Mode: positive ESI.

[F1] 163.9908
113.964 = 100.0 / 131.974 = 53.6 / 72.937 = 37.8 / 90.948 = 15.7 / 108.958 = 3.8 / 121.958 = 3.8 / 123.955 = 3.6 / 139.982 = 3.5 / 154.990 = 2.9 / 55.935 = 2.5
Reads as inorganic or metal-containing ion. RT 336 s.

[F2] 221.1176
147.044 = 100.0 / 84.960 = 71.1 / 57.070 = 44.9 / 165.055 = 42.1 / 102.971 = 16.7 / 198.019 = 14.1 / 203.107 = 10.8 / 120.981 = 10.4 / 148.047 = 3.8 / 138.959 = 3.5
Ion C13H17O3+, likely [M+H]+ of C13H16O3; structure open. The call may need more than this one scan. RT 360 s.
Ranked candidates for C13H16O3 [M+H]+: 3-(3-tert-butyl-4-hydroxyphenyl)prop-2-enoic acid, CC(C)(C)c1cc(C=CC(=O)O)ccc1O: 0.34 | 3-(4-butoxyphenyl)prop-2-enoic acid, CCCCOc1ccc(C=CC(=O)O)cc1: 0.04 | 3-(5-tert-butyl-2-hydroxyphenyl)prop-2-enoic acid, CC(C)(C)c1ccc(O)c(C=CC(=O)O)c1: 0.04 | 3-[4-(2-methylpropoxy)phenyl]prop-2-enoic acid, CC(C)COc1ccc(C=CC(=O)O)cc1: 0.03 | other: 0.55

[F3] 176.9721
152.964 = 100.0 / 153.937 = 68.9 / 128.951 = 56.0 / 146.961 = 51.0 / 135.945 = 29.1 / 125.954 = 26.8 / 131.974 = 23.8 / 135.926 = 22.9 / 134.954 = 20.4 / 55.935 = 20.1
Reads as inorganic or metal-containing ion. RT 318 s.

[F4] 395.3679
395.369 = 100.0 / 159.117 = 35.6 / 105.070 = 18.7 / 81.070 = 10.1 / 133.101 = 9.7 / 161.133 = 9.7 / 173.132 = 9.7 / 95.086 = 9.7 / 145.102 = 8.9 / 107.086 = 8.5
Ion C29H47+, likely [M+H-2H2O]+ of C29H50O2; structure open. Likely class: Steroids and steroid derivatives. RT 275 s.

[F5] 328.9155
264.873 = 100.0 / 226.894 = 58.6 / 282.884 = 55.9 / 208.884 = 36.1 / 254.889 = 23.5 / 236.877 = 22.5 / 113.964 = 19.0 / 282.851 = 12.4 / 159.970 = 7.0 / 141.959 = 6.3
Reads as inorganic or metal-containing ion. RT 360 s.

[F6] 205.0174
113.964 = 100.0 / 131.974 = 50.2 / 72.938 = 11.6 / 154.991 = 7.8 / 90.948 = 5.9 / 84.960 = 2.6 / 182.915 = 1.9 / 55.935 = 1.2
Reads as inorganic or metal-containing ion. RT 312 s.

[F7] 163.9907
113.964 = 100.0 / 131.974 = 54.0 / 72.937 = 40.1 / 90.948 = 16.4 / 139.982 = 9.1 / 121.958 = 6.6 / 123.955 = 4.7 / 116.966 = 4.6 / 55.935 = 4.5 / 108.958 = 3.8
Reads as inorganic or metal-containing ion. RT 300 s.

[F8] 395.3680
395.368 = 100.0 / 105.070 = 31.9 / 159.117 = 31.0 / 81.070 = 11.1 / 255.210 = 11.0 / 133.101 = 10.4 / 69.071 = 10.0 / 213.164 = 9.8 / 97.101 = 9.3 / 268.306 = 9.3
Tentative formulas, best first: C29H47+, score 0.78. RT 94 s.

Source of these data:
MS platform: Q Exactive
Sample: run type: blank; method: C18 RP-UHPLC Q Exactive positive
Title: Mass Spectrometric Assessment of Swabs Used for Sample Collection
Tags: Swab, metabolomics, GNPS, feces
Accession: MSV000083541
